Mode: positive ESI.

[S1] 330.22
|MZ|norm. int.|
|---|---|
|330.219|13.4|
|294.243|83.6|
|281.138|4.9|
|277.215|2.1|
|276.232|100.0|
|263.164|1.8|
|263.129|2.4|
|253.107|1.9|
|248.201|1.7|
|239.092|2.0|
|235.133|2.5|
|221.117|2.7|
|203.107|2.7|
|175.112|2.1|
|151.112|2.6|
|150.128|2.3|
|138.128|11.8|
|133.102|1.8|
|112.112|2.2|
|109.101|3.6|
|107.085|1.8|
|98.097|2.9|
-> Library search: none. Formula: undetermined. Low-mass fragments fit 138.128 C9H16N+. Elutes at 496 s.

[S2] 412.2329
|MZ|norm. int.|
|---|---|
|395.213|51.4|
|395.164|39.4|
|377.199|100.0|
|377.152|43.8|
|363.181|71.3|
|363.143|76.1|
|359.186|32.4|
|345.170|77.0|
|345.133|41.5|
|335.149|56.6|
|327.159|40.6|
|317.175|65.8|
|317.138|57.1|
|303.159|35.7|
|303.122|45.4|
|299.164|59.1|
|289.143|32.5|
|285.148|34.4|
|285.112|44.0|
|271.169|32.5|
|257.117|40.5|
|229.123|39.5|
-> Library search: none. Formula: undetermined. Elutes at 501 s.

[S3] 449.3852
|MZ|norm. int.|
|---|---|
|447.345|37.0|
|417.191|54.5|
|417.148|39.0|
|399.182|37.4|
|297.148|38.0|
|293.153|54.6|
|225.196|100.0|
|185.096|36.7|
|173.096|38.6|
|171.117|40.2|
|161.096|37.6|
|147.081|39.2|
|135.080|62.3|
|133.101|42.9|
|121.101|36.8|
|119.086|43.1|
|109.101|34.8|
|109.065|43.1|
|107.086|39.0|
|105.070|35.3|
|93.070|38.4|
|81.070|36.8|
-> Possibly a dimer of the ion at 225.196. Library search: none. Formula: undetermined. Low-mass fragments fit 171.117 C13H15+, 135.080 C9H11O+, 133.101 C10H13+, 121.101 C9H13+, 119.086 C9H11+, 109.101 C8H13+, 109.065 C7H9O+, 107.086 C8H11+, 105.070 C8H9+, 93.070 C7H9+, 81.070 C6H9+. Elutes at 510 s.

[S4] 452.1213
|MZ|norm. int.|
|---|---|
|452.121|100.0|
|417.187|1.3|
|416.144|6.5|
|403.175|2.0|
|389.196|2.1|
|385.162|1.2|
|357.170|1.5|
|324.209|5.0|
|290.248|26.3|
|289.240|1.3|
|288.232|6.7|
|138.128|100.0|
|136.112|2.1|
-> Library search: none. Formula: undetermined. Low-mass fragments fit 138.128 C9H16N+. Elutes at 510 s.

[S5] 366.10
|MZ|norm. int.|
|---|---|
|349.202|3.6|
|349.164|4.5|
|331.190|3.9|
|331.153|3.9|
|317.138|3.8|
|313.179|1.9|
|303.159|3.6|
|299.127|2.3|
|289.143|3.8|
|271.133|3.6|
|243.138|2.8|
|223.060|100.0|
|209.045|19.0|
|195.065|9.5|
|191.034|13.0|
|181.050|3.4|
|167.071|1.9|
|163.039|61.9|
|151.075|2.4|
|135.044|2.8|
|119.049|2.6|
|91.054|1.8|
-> Reads as calcium adduct ion (CaC11H24N3O6S+). Confidence 0.51. Elutes at 511 s.

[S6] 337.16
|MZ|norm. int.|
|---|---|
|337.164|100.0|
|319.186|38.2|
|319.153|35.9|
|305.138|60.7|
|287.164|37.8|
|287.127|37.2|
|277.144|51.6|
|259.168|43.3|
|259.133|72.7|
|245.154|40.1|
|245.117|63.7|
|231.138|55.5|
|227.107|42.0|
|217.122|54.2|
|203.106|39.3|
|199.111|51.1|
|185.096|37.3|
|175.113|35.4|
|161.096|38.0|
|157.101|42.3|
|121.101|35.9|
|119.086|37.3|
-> Reads as calcium adduct ion (CaC13H31NO4S+). Confidence 0.62. Elutes at 521 s.

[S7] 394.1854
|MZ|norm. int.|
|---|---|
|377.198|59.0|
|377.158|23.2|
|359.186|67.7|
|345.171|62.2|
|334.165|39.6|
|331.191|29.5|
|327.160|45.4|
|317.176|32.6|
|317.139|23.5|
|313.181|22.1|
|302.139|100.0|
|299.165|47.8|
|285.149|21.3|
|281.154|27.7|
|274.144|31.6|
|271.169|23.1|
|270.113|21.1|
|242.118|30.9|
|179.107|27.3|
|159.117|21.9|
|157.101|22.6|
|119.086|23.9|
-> Reads as calcium adduct ion (CaC15H31N4O4Na+). Confidence 0.61. Elutes at 524 s.

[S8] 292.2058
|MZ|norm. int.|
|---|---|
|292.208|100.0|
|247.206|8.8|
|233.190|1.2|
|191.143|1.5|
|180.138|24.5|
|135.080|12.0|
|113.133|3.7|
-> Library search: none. Formula: undetermined. Low-mass fragments fit 113.133 C8H17+. Elutes at 527 s.

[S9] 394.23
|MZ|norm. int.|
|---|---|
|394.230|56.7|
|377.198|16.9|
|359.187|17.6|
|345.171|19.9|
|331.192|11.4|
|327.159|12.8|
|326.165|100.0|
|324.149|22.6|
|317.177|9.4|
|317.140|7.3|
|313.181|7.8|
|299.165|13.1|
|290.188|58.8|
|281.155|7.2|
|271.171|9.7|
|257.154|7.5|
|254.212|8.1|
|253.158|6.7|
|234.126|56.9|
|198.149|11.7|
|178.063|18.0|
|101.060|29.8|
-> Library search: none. Formula: undetermined. Low-mass fragments fit 101.060 C5H9O2+. Elutes at 528 s.

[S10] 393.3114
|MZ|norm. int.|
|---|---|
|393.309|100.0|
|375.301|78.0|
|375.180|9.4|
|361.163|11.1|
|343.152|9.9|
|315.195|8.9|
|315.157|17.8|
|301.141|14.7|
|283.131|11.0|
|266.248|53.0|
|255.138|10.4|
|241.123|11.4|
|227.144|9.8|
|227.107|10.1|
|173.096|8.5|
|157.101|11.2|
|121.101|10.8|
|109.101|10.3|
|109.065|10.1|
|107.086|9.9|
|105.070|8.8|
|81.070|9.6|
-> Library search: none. Formula: undetermined. Low-mass fragments fit 157.101 C12H13+, 121.101 C9H13+, 109.101 C8H13+, 109.065 C7H9O+, 107.086 C8H11+, 105.070 C8H9+, 81.070 C6H9+. Elutes at 534 s.

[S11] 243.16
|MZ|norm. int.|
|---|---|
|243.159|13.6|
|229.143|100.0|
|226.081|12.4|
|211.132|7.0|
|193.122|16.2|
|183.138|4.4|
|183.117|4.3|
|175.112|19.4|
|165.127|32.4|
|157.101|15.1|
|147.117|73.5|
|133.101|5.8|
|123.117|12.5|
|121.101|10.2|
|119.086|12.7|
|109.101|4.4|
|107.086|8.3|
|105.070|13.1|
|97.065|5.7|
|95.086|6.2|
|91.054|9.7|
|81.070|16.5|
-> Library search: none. Formula: undetermined. Low-mass fragments fit 165.127 C11H17O+, 123.117 C9H15+, 121.101 C9H13+, 107.086 C8H11+, 97.065 C6H9O+, 95.086 C7H11+, 81.070 C6H9+. Elutes at 536 s.

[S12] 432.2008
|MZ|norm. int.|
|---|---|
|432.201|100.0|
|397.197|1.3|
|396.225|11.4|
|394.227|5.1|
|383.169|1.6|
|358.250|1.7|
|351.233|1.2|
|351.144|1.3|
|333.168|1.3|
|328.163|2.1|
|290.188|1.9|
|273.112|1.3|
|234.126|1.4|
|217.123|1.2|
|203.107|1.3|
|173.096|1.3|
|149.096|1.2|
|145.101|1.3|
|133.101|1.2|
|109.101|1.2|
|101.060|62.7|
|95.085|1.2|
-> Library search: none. Formula: undetermined. Low-mass fragments fit 101.060 C5H9O2+. Elutes at 547 s.

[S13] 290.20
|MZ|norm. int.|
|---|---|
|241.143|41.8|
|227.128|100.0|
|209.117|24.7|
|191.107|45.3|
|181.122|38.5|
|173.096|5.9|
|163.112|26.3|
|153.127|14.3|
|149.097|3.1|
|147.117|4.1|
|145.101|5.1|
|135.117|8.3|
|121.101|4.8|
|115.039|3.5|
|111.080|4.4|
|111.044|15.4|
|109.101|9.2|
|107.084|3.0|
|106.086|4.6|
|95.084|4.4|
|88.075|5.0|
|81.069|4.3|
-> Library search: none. Formula: undetermined. Low-mass fragments fit 153.127 C10H17O+, 109.101 C8H13+. Elutes at 549 s.

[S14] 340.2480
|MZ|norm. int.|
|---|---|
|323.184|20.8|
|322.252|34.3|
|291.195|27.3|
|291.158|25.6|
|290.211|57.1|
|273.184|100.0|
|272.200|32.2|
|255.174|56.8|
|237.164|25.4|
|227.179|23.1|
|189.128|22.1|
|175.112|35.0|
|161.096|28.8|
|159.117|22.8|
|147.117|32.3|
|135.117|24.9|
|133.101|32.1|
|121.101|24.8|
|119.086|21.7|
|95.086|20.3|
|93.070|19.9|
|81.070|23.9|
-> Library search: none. Formula: undetermined. Low-mass fragments fit 147.117 C11H15+, 135.117 C10H15+, 133.101 C10H13+, 121.101 C9H13+, 119.086 C9H11+, 95.086 C7H11+, 93.070 C7H9+, 81.070 C6H9+. Elutes at 559 s.

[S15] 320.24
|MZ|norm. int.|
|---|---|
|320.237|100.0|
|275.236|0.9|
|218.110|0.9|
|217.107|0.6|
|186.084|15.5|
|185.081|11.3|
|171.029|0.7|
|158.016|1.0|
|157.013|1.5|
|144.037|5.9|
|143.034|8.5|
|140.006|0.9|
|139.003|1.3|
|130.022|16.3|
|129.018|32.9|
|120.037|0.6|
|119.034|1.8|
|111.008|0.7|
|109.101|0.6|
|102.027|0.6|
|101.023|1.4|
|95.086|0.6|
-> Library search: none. Formula: undetermined. Low-mass fragments fit 119.034 C4H7O4+. Elutes at 585 s.

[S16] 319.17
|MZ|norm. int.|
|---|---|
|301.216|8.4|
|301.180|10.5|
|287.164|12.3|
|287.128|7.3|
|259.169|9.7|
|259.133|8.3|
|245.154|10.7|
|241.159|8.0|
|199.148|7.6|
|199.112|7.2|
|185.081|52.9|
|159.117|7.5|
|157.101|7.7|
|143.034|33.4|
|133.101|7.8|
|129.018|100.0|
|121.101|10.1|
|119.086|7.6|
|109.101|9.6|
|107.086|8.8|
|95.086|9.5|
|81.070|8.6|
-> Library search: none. Formula: undetermined. Low-mass fragments fit 159.117 C12H15+, 157.101 C12H13+, 143.034 C6H7O4+, 133.101 C10H13+, 129.018 C5H5O4+, 121.101 C9H13+, 119.086 C9H11+, 109.101 C8H13+, 107.086 C8H11+, 95.086 C7H11+, 81.070 C6H9+. Elutes at 587 s.

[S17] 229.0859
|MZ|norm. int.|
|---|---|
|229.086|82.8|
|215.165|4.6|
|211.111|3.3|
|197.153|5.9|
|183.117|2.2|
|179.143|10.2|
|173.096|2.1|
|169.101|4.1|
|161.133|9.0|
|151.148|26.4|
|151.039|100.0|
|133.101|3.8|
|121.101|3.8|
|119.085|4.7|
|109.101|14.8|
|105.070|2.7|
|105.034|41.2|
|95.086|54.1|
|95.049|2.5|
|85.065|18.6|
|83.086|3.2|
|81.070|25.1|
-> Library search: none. Formula: undetermined. Low-mass fragments fit 81.070 C6H9+. Elutes at 600 s.

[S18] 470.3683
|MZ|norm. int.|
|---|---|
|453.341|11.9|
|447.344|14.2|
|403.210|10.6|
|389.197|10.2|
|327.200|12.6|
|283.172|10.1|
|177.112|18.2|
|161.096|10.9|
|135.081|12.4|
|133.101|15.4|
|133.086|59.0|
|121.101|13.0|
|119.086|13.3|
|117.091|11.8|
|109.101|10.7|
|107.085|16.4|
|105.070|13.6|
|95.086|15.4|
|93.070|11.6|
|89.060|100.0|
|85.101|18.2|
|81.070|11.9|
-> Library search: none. Formula: undetermined. Low-mass fragments fit 135.081 C9H11O+, 133.101 C10H13+, 133.086 C6H13O3+, 121.101 C9H13+, 119.086 C9H11+, 117.091 C6H13O2+, 109.101 C8H13+, 107.085 C8H11+, 105.070 C8H9+, 95.086 C7H11+, 93.070 C7H9+, 89.060 C4H9O2+, 85.101 C6H13+, 81.070 C6H9+. Often a marker: 133.086 (polyethylene glycol unit), 89.060 (polyethylene glycol unit); isomers are possible. Elutes at 602 s.

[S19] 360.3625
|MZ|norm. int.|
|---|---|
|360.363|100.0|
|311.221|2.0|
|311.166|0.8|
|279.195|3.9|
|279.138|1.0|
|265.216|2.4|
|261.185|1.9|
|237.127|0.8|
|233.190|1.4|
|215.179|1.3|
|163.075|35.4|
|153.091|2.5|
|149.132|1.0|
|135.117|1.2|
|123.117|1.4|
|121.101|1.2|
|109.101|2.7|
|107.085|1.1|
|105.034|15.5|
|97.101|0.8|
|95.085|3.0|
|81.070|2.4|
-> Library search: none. Formula: undetermined. Low-mass fragments fit 153.091 C9H13O2+, 109.101 C8H13+, 95.085 C7H11+, 81.070 C6H9+. Elutes at 627 s.

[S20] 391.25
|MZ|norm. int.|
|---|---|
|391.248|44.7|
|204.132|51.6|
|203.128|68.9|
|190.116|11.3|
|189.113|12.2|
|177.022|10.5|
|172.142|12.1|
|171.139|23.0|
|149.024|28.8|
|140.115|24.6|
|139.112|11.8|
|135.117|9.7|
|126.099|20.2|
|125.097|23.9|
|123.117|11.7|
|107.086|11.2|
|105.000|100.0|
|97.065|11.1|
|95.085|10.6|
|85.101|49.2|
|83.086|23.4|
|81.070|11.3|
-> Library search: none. Formula: undetermined. Low-mass fragments fit 139.112 C9H15O+, 135.117 C10H15+, 125.097 C8H13O+, 123.117 C9H15+, 107.086 C8H11+, 97.065 C6H9O+, 95.085 C7H11+, 85.101 C6H13+, 83.086 C6H11+, 81.070 C6H9+. Elutes at 653 s.

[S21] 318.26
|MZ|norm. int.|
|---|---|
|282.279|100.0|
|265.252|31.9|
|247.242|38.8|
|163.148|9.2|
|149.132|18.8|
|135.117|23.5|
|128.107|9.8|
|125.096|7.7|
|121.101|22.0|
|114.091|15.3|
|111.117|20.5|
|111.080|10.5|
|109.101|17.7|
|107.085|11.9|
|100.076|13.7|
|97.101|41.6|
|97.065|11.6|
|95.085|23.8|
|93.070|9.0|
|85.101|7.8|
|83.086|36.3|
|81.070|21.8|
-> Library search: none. Formula: undetermined. Low-mass fragments fit 114.091 C6H12NO+, 111.117 C8H15+, 111.080 C7H11O+, 109.101 C8H13+, 107.085 C8H11+, 100.076 C5H10NO+, 97.101 C7H13+, 97.065 C6H9O+, 95.085 C7H11+, 93.070 C7H9+, 85.101 C6H13+, 83.086 C6H11+, 81.070 C6H9+. Elutes at 672 s.

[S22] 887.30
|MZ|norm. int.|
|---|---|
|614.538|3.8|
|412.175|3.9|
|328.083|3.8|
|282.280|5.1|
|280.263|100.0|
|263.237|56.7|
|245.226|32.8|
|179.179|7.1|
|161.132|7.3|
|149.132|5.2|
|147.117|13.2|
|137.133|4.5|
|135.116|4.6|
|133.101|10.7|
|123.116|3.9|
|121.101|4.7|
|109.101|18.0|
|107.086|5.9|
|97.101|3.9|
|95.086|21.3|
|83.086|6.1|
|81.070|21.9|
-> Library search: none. Formula: undetermined. Low-mass fragments fit 161.132 C12H17+, 149.132 C11H17+, 147.117 C11H15+, 133.101 C10H13+, 109.101 C8H13+, 107.086 C8H11+, 95.086 C7H11+, 83.086 C6H11+, 81.070 C6H9+. Elutes at 676 s.

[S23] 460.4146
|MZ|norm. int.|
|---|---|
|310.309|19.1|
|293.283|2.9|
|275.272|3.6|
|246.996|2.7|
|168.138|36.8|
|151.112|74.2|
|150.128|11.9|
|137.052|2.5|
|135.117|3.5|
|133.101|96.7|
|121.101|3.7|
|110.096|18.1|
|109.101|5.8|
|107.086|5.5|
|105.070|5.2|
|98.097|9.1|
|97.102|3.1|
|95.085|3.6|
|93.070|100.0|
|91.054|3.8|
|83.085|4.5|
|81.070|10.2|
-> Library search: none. Formula: undetermined. Low-mass fragments fit 168.138 C10H18NO+, 151.112 C10H15O+, 150.128 C10H16N+, 133.101 C10H13+, 110.096 C7H12N+, 109.101 C8H13+, 107.086 C8H11+, 105.070 C8H9+, 98.097 C6H12N+, 93.070 C7H9+, 81.070 C6H9+. Elutes at 740 s.

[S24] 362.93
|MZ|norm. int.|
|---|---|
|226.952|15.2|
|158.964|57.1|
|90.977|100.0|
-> Reads as salt cluster ion (C2H9O10SNa6+). Confidence 0.97. Elutes at 782 s.

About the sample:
Source given for the study: environmental samples
Instrument: Q Exactive
Run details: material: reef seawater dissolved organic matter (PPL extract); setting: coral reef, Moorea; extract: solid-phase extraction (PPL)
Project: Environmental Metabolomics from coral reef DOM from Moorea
